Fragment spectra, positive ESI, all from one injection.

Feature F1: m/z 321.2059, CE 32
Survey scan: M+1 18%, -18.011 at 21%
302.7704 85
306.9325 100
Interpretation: Tentative composition C19H29O4+. A better scan would help confirm this. tR 8.4 min.

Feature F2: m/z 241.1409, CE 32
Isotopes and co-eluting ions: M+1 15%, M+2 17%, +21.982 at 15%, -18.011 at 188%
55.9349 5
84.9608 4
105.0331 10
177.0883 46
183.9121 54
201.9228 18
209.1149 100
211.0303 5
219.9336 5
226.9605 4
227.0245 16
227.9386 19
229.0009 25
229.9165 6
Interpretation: Precursor loses CH4O to 209.1149. No formula scored well. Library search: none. tR 8.4 min.

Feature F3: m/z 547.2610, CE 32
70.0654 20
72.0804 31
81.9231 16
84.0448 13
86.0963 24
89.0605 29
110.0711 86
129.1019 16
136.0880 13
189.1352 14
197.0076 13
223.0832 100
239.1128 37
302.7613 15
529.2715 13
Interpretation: Small ions: 110.0711 C5H8N3+, 86.0963 C5H12N+, 84.0448 C4H6NO+, 72.0804 C4H10N+, 70.0654 C4H8N+. Possible markers: 110.0711 (histidine immonium), 86.0963 (leucine or isoleucine immonium), 70.0654 (proline immonium). Candidate ion formulas, none certain: C23H39N4O11+ (78% of fragment height). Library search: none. The spectrum may be mixed. tR 8.5 min.

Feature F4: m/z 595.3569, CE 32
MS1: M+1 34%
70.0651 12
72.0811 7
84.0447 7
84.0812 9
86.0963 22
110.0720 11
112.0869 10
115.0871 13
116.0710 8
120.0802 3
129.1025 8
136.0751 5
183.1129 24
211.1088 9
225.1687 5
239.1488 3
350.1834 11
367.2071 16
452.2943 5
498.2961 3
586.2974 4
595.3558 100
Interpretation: Small ions: 129.1025 C6H13N2O+, 116.0710 C5H10NO2+, 115.0871 C5H11N2O+, 112.0869 C5H10N3+, 86.0963 C5H12N+, 84.0812 C5H10N+, 84.0447 C4H6NO+, 72.0811 C4H10N+, 70.0651 C4H8N+. Possible markers: 86.0963 (leucine or isoleucine immonium), 84.0812 (lysine or pipecolate immonium), 84.0447 (glutamate or glutamine fragment). No formula scored well. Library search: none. tR 8.4 min.

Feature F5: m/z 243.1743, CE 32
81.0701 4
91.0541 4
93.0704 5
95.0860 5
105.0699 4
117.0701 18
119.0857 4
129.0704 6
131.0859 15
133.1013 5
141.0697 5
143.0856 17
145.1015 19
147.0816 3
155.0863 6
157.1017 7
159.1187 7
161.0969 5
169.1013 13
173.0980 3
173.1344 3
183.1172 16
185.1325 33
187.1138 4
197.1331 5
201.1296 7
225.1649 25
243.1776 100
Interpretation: Precursor loses H2O to 225.1649. Candidate ion formulas, none certain: C17H23O+ (73% of fragment height). If C17H23O+: assigned ions: 225.1649 C17H21+, 197.1331 C15H17+, 185.1325 C14H17+, 183.1172 C14H15+, 169.1013 C13H13+, 161.0969 C11H13O+, 157.1017 C12H13+, 155.0863 C12H11+, 145.1015 C11H13+, 143.0856 C11H11+, 141.0697 C11H9+, 133.1013 C10H13+, 131.0859 C10H11+, 129.0704 C10H9+, 119.0857 C9H11+, 117.0701 C9H9+, 105.0699 C8H9+, 95.0860 C7H11+, 93.0704 C7H9+, 91.0541 C7H7+, 81.0701 C6H9+. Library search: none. The spectrum may be mixed. tR 8.4 min.

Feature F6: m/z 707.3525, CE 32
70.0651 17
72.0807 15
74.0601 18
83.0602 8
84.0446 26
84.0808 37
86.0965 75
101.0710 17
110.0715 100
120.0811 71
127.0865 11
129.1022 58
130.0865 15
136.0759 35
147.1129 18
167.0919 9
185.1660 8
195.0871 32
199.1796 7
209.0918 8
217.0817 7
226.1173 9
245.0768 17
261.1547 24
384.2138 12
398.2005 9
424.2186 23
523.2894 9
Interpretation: Small ions: 167.0919 C6H15O5+, 147.1129 C6H15N2O2+, 136.0759 C8H10NO+, 130.0865 C6H12NO2+, 129.1022 C6H13N2O+, 127.0865 C6H11N2O+, 120.0811 C8H10N+, 110.0715 C5H8N3+, 101.0710 C4H9N2O+, 86.0965 C5H12N+, 84.0808 C5H10N+, 84.0446 C4H6NO+, 83.0602 C4H7N2+, 74.0601 C3H8NO+, 72.0807 C4H10N+, 70.0651 C4H8N+. Possible markers: 136.0759 (tyrosine immonium), 120.0811 (phenylalanine immonium), 110.0715 (histidine immonium). No formula scored well. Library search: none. The spectrum may be mixed. tR 8.5 min.

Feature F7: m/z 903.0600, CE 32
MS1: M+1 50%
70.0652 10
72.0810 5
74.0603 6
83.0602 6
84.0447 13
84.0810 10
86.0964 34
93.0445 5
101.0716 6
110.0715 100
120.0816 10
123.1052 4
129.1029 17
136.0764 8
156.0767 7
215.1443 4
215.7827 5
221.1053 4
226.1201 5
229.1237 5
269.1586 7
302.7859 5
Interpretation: Small ions: 156.0767 C6H10N3O2+, 136.0764 C8H10NO+, 129.1029 C6H13N2O+, 110.0715 C5H8N3+, 101.0716 C4H9N2O+, 86.0964 C5H12N+, 84.0810 C5H10N+, 84.0447 C4H6NO+, 83.0602 C4H7N2+, 74.0603 C3H8NO+, 70.0652 C4H8N+. Possible markers: 110.0715 (histidine immonium), 86.0964 (leucine or isoleucine immonium). No formula scored well. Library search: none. tR 8.4 min.

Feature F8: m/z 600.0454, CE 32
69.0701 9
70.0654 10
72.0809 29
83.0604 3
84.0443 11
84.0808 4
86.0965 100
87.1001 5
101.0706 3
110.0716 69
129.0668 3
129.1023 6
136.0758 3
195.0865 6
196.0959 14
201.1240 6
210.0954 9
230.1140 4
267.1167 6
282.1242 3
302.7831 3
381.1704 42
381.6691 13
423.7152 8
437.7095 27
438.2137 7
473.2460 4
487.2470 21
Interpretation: Small ions: 129.1023 C6H13N2O+, 110.0716 C5H8N3+, 86.0965 C5H12N+, 84.0443 C4H6NO+, 72.0809 C4H10N+, 70.0654 C4H8N+, 69.0701 C5H9+. Possible markers: 110.0716 (histidine immonium), 86.0965 (leucine or isoleucine immonium). No formula scored well. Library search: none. The spectrum may be mixed. tR 8.5 min.

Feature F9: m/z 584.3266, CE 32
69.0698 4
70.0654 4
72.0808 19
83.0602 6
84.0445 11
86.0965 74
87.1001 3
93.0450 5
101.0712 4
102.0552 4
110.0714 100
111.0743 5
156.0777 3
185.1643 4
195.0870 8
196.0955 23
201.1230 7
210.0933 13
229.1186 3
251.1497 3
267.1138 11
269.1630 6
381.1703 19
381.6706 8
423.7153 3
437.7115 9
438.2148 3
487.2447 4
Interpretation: Small ions: 110.0714 C5H8N3+, 86.0965 C5H12N+, 84.0445 C4H6NO+, 83.0602 C4H7N2+, 72.0808 C4H10N+. Possible markers: 110.0714 (histidine immonium), 86.0965 (leucine or isoleucine immonium). No formula scored well. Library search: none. The spectrum may be mixed. tR 8.5 min.

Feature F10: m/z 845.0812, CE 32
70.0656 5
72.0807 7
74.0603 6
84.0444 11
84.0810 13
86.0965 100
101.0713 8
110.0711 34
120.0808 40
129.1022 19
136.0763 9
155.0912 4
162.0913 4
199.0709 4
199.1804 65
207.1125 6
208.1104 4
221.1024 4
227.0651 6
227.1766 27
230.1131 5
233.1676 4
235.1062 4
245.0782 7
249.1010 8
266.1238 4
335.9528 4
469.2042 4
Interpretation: Small ions: 136.0763 C8H10NO+, 129.1022 C6H13N2O+, 120.0808 C8H10N+, 110.0711 C5H8N3+, 101.0713 C4H9N2O+, 86.0965 C5H12N+, 84.0810 C5H10N+, 84.0444 C4H6NO+, 74.0603 C3H8NO+, 72.0807 C4H10N+, 70.0656 C4H8N+. Possible markers: 120.0808 (phenylalanine immonium), 110.0711 (histidine immonium), 86.0965 (leucine or isoleucine immonium). No formula scored well. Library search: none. The spectrum may be mixed. tR 8.5 min.

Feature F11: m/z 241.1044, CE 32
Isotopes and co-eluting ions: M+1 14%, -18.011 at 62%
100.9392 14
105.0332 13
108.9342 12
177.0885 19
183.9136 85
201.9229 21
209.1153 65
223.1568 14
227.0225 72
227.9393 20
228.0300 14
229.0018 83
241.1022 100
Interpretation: Precursor loses CH2O2 + H2O to 177.0885. No formula scored well. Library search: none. tR 8.5 min.

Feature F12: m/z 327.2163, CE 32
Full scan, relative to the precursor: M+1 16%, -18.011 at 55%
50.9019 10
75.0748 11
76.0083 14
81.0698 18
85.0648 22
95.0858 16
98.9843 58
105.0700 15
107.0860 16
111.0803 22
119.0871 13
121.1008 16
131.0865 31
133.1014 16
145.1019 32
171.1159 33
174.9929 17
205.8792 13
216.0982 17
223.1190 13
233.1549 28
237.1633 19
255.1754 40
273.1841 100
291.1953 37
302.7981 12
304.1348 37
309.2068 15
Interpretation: Tentative composition C18H31O5+. tR 8.5 min.

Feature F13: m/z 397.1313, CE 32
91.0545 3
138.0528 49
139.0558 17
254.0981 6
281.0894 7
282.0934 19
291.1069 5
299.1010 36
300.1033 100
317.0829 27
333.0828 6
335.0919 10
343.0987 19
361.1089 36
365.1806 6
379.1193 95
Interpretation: No formula scored well. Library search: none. The spectrum may be mixed. tR 8.4 min.

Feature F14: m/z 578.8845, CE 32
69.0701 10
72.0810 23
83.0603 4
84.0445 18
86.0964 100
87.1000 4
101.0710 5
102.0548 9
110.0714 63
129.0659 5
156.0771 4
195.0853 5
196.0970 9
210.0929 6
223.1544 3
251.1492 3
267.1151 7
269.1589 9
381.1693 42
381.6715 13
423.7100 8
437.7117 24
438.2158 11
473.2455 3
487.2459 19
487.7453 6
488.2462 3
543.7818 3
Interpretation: Small ions: 129.0659 C5H9N2O2+, 110.0714 C5H8N3+, 102.0548 C4H8NO2+, 101.0710 C4H9N2O+, 86.0964 C5H12N+, 84.0445 C4H6NO+, 72.0810 C4H10N+, 69.0701 C5H9+. Possible markers: 110.0714 (histidine immonium), 86.0964 (leucine or isoleucine immonium), 84.0445 (glutamate or glutamine fragment). No formula scored well. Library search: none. The spectrum may be mixed. tR 8.5 min.

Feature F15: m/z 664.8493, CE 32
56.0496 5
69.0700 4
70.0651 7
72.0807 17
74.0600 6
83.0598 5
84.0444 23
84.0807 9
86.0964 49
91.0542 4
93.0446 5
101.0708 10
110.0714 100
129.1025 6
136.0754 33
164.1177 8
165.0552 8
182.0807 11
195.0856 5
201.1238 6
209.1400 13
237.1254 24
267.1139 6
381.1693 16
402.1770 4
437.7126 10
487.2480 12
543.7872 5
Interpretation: Small ions: 136.0754 C8H10NO+, 129.1025 C6H13N2O+, 110.0714 C5H8N3+, 101.0708 C4H9N2O+, 86.0964 C5H12N+, 84.0807 C5H10N+, 84.0444 C4H6NO+, 74.0600 C3H8NO+, 72.0807 C4H10N+, 70.0651 C4H8N+, 56.0496 C3H6N+. Possible markers: 136.0754 (tyrosine immonium), 110.0714 (histidine immonium), 86.0964 (leucine or isoleucine immonium). No formula scored well. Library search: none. The spectrum may be mixed. tR 8.5 min.

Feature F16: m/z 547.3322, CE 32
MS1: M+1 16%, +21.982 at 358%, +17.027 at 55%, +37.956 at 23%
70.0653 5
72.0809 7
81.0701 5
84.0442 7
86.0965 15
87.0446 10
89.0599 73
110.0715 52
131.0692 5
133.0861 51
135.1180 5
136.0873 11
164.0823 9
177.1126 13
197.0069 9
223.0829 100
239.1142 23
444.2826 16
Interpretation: Small ions: 136.0873 C7H10N3+, 133.0861 C6H13O3+, 110.0715 C5H8N3+, 89.0599 C4H9O2+, 87.0446 C4H7O2+, 86.0965 C5H12N+, 84.0442 C4H6NO+, 72.0809 C4H10N+, 70.0653 C4H8N+. Possible markers: 133.0861 (polyethylene glycol unit), 110.0715 (histidine immonium), 89.0599 (polyethylene glycol unit). No formula scored well. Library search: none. tR 8.5 min.

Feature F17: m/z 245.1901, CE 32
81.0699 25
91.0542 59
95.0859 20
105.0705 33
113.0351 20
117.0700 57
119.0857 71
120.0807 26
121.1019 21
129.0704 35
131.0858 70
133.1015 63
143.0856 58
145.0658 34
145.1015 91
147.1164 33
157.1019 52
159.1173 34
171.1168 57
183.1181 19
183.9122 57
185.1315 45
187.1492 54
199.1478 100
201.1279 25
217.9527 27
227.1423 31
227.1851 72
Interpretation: Precursor loses C2H6O to 199.1478. Small ions: 171.1168 C13H15+, 159.1173 C12H15+, 157.1019 C12H13+, 147.1164 C11H15+, 145.1015 C11H13+, 143.0856 C11H11+, 133.1015 C10H13+, 131.0858 C10H11+, 129.0704 C10H9+, 119.0857 C9H11+, 117.0700 C9H9+, 105.0705 C8H9+, 95.0859 C7H11+, 91.0542 C7H7+, 81.0699 C6H9+. Possible markers: 91.0542 (benzyl or tropylium). No formula scored well. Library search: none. The spectrum may be mixed. tR 8.4 min.

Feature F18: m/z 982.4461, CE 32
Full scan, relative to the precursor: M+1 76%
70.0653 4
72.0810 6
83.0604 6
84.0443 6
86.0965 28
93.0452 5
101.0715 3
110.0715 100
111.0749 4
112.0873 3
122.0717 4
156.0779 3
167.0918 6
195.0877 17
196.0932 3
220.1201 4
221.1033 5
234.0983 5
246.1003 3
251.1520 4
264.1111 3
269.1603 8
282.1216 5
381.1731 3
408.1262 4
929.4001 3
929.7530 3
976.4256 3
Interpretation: Small ions: 167.0918 C6H15O5+, 110.0715 C5H8N3+, 93.0452 C5H5N2+, 86.0965 C5H12N+, 84.0443 C4H6NO+, 83.0604 C4H7N2+, 72.0810 C4H10N+. Possible markers: 110.0715 (histidine immonium), 86.0965 (leucine or isoleucine immonium). No formula scored well. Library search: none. tR 8.5 min.

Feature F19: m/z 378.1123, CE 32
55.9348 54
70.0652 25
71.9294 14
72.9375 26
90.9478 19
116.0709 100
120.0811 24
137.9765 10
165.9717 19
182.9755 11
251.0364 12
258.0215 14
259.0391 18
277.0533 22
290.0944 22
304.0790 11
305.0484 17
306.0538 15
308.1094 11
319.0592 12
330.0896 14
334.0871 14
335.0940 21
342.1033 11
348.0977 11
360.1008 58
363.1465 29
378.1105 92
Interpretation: Likely iron adduct ion: FeC17H23N4ONa+. Estimated probability 0.81. tR 8.4 min.

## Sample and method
MS platform: Thermo Q Exactive HF-X Orbitrap
Run type: pooled QC
Sample: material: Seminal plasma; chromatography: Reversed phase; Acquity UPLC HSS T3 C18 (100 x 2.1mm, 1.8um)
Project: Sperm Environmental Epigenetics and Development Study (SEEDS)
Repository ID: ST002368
